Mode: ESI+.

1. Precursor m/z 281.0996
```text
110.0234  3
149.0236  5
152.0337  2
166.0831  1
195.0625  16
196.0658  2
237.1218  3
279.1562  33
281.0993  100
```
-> Likely formula C12H18O6 ([M+Na]+, ion C12H18NaO6+). It comes off at 7.0 min.

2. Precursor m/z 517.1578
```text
163.1478  30 "C12H19+"
181.0865  68 "C10H13O3+"
181.1583  31 "C12H21O+"
205.1588  7 "C14H21O+"
223.1695  16 "C14H23O2+"
232.0973  15 "C13H14NO3+"
241.1798  45
242.1837  9
254.0426  13
259.1908  31
302.0299  17 "C15H12NO2S2+"
317.0524  100 "C14H13N4OS2+"
318.0530  15
517.1571  96 "precursor"
```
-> Best ion formula, uncertain: C24H29N4O5S2+. A better scan would help confirm this. (p = 0.75). It comes off at 7.2 min.

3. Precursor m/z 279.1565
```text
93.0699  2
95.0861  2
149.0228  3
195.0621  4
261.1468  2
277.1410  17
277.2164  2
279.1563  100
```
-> Likely formula C14H24O4 ([M+Na]+, ion C14H24NaO4+). It comes off at 6.8 min.

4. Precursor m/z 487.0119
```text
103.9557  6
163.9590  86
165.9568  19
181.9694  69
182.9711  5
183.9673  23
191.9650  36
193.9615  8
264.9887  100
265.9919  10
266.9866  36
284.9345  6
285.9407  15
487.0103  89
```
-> Likely inorganic or metal-containing ion. (p = 0.80). It comes off at 7.3 min.

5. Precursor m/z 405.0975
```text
285.0905  3 "C20H13O2+"
331.0978  5
341.0822  4
359.0919  13 "C22H15O5+ (CH2O2 lost)"
360.0985  9 "C22H16O5+•"
361.1054  3
369.0775  5
387.0867  27 "C23H15O6+ (H2O lost)"
388.0898  7
405.0967  100 "precursor"
```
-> Likely formula C23H16O7 ([M+H]+, ion C23H17O7+). (p = 0.85). It comes off at 5.9 min.
Ranked candidates for C23H16O7 [M+H]+: Cc1c(O)c(C)c(C(=O)O)c2c1Oc1cc(O)ccc1C21OC(=O)c2ccccc21 0.08 | Cc1c(O)ccc2c1Oc1c(ccc(O)c1C)C21OC(=O)c2c(C(=O)O)cccc21 0.04 | Cc1c(C)c2c(c(C(=O)O)c1O)Oc1cc(O)ccc1C21OC(=O)c2ccccc21 0.03 | something else 0.85

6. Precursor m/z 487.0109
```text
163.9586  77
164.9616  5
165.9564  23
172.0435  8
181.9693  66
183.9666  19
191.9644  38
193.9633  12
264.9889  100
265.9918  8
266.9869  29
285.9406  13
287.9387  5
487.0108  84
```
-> Likely inorganic or metal-containing ion. (p = 0.80). It comes off at 7.3 min.

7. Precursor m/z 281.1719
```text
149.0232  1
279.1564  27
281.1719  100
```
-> Best ion formula, uncertain: C14H26NaO4+. It comes off at 7.3 min.

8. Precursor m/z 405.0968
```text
221.1141  4
285.0904  4 "C20H13O2+"
313.0847  3 "C21H13O3+ (C2H4O4 lost)"
314.0934  4 "C21H14O3+•"
331.0968  4 "C21H15O4+ (C2H2O3 lost)"
341.0820  5
342.0888  3
359.0922  20
360.0988  9 "C22H16O5+•"
361.1053  4
369.0748  5 "C23H13O5+ (2 H2O lost)"
387.0861  34 "C23H15O6+ (H2O lost)"
388.0908  8
405.0972  100 "precursor"
```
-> Likely formula C23H16O7 ([M+H]+, ion C23H17O7+). (p = 0.86). It comes off at 6.2 min.
Ranked candidates for C23H16O7 [M+H]+: Cc1c(O)c(C)c(C(=O)O)c2c1Oc1cc(O)ccc1C21OC(=O)c2ccccc21 0.08 | Cc1c(O)ccc2c1Oc1c(ccc(O)c1C)C21OC(=O)c2c(C(=O)O)cccc21 0.04 | Cc1c(C)c2c(c(C(=O)O)c1O)Oc1cc(O)ccc1C21OC(=O)c2ccccc21 0.03 | something else 0.85

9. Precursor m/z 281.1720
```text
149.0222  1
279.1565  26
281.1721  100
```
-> Best ion formula, uncertain: C14H26NaO4+. It comes off at 7.3 min.

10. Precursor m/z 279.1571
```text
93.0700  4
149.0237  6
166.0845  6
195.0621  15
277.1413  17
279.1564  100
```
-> Likely formula C14H24O4 ([M+Na]+, ion C14H24NaO4+). It comes off at 7.1 min.

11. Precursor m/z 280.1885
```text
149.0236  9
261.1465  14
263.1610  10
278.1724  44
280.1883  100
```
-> Best ion formula, uncertain: C14H27NNaO3+. It comes off at 6.5 min.

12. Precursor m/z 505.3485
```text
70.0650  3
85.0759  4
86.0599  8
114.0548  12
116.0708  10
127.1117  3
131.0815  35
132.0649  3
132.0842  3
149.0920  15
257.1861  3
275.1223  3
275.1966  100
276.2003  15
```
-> Candidate ion formulas, none certain: C25H49N2O8+ (score 0.55, explains 84%). Under C25H49N2O8+: fragments: 275.1966 C13H27N2O4+, 149.0920 C5H13N2O3+, 131.0815 C5H11N2O2+, 116.0708 C5H10NO2+, 114.0548 C5H8NO2+, 86.0599 C4H8NO+, 85.0759 C4H9N2+. It comes off at 5.9 min.

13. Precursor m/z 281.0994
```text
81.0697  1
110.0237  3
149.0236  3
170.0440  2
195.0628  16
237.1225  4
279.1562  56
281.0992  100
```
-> Likely formula C12H18O6 ([M+Na]+, ion C12H18NaO6+). It comes off at 7.0 min.

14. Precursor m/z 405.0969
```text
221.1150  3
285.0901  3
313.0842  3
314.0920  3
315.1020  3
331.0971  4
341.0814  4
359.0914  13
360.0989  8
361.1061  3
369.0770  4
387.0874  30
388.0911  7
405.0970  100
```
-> Likely formula C23H16O7 ([M+H]+, ion C23H17O7+). It comes off at 6.2 min.

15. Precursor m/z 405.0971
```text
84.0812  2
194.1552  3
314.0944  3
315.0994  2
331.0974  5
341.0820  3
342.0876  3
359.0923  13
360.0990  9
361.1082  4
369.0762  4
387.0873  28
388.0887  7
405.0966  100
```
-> Likely formula C23H16O7 ([M+H]+, ion C23H17O7+). It comes off at 6.0 min.

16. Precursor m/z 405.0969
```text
285.0911  5 "C20H13O2+"
303.0814  3
313.0863  4 "C21H13O3+ (C2H4O4 lost)"
314.0922  7
331.0955  8 "C21H15O4+ (C2H2O3 lost)"
341.0836  4
342.0883  5
359.0920  29 "C22H15O5+ (CH2O2 lost)"
360.0961  9
361.1085  5
369.0741  7
387.0862  54 "C23H15O6+ (H2O lost)"
388.0894  12
405.0964  100 "precursor"
```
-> Likely formula C23H16O7 ([M+H]+, ion C23H17O7+). (p = 0.86). It comes off at 6.4 min.
Ranked candidates for C23H16O7 [M+H]+: Cc1c(O)c(C)c(C(=O)O)c2c1Oc1cc(O)ccc1C21OC(=O)c2ccccc21 0.08 | Cc1c(O)ccc2c1Oc1c(ccc(O)c1C)C21OC(=O)c2c(C(=O)O)cccc21 0.04 | Cc1c(C)c2c(c(C(=O)O)c1O)Oc1cc(O)ccc1C21OC(=O)c2ccccc21 0.03 | something else 0.85

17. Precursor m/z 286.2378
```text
69.0698  5 "C5H9+"
74.0595  47 "C3H8NO+"
79.0537  5 "C6H7+"
81.0696  11 "C6H9+"
83.0856  6 "C6H11+"
92.0704  100 "C3H10NO2+"
93.0704  11 "C7H9+"
95.0857  11 "C7H11+"
109.0643  6 "C7H9O+"
109.1011  7 "C8H13+"
121.1007  7 "C9H13+"
268.2270  71 "C16H30NO2+ (H2O lost)"
269.2300  17
286.2373  90 "precursor"
```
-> Likely formula C16H31NO3 ([M+H]+, ion C16H32NO3+). (p = 0.85). It comes off at 6.6 min.

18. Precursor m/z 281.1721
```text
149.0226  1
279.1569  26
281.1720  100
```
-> Best ion formula, uncertain: C14H26NaO4+. It comes off at 7.3 min.

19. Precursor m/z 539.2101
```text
195.0625  7 "C8H12NaO4+"
279.1574  18
280.1600  5
280.1882  23
281.0997  100 "C12H18NaO6+"
281.1744  8 "C16H25O4+"
282.1032  12
```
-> Best ion formula, uncertain: C24H36NaO12+. (p = 0.82). It comes off at 7.0 min.

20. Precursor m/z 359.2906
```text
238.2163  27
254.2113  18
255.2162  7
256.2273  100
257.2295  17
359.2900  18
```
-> Candidate ion formulas, none certain: C19H39N2O4+ (score 0.61, explains 74%). The first would be C19H38N2O4 as [M+H]+. Under C19H39N2O4+: fragments: 256.2273 C15H30NO2+, 254.2113 C15H28NO2+, 238.2163 C15H28NO+. It comes off at 6.0 min.

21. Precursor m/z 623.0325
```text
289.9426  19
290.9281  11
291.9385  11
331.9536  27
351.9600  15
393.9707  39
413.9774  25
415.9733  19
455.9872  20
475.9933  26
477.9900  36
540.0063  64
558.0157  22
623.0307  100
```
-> Not annotated. It comes off at 6.0 min.

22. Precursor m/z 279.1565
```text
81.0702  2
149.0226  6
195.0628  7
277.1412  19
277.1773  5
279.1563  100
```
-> Likely formula C14H24O4 ([M+Na]+, ion C14H24NaO4+). It comes off at 6.8 min.

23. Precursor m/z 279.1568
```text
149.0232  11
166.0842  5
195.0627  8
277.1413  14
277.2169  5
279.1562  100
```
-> Likely formula C14H24O4 ([M+Na]+, ion C14H24NaO4+). It comes off at 7.1 min.

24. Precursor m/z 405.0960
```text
221.1146  4
285.0904  4 "C20H13O2+"
313.0886  3
314.0929  5 "C21H14O3+•"
331.0980  5
341.0835  4
342.0875  3
359.0916  18 "C22H15O5+ (CH2O2 lost)"
360.0982  7 "C22H16O5+•"
361.1031  4
369.0758  6 "C23H13O5+ (2 H2O lost)"
387.0868  32 "C23H15O6+ (H2O lost)"
388.0876  10
405.0962  100 "precursor"
```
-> Likely formula C23H16O7 ([M+H]+, ion C23H17O7+). (p = 0.85). It comes off at 6.2 min.
Ranked candidates for C23H16O7 [M+H]+: Cc1c(O)c(C)c(C(=O)O)c2c1Oc1cc(O)ccc1C21OC(=O)c2ccccc21 0.08 | Cc1c(O)ccc2c1Oc1c(ccc(O)c1C)C21OC(=O)c2c(C(=O)O)cccc21 0.04 | Cc1c(C)c2c(c(C(=O)O)c1O)Oc1cc(O)ccc1C21OC(=O)c2ccccc21 0.03 | something else 0.85

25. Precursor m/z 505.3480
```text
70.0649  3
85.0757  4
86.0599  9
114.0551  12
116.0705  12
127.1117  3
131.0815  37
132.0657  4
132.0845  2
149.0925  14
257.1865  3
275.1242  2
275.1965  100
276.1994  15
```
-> Candidate ion formulas, none certain: C25H49N2O8+ (score 0.69, explains 77%). Under C25H49N2O8+: main product ions: 275.1965 C13H27N2O4+, 149.0925 C5H13N2O3+, 131.0815 C5H11N2O2+, 116.0705 C5H10NO2+, 114.0551 C5H8NO2+, 86.0599 C4H8NO+, 85.0757 C4H9N2+. It comes off at 5.9 min.

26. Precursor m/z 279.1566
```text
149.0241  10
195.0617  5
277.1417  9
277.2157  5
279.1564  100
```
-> Best ion formula, uncertain: C14H24NaO4+. A better scan would help confirm this. It comes off at 7.1 min.

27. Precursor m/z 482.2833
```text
349.2094  6 "C17H30N2NaO4+"
367.2194  4 "C17H32N2NaO5+"
393.2352  22 "C19H34N2NaO5+ (C3H7NO2 lost)"
411.2465  11 "C19H36N2NaO6+ (C3H5NO lost)"
464.2736  9 "C22H39N3NaO6+ (H2O lost)"
482.2834  100 "precursor"
```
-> Likely formula C22H41N3O7 ([M+Na]+, ion C22H41N3NaO7+). (p = 0.88). It comes off at 7.1 min.

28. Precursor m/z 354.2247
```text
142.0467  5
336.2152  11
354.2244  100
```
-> Composition C17H33NNaO5+; not identified further. It comes off at 7.1 min.

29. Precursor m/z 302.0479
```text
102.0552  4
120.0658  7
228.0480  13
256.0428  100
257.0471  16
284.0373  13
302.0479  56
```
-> Candidate ion formulas, none certain: C9H13NNaO9+ (score 0.55, explains 85%); C15H12NO4S+ (score 0.42, explains 85%). The first would be C9H13NO9 as [M+Na]+. Under C9H13NNaO9+: main product ions: 284.0373 C9H11NNaO8+, 256.0428 C8H11NNaO7+, 228.0480 C7H11NNaO6+, 120.0658 C4H10NO3+. Mass differences fit H2O to 284.0373, CH2O2 to 256.0428, C2H2O3 to 228.0480. It comes off at 6.3 min.

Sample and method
Species: Burkholderia cenocepacia
Mass spectrometer: impact II
Preparation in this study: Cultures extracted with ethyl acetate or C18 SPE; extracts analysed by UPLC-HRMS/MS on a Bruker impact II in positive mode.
Sample: method: positive mode, impact II; medium: synthetic CF sputum medium (SCFM2); genotype: hmgA mutant (pyomelanin-producing); strain: K56-2
Data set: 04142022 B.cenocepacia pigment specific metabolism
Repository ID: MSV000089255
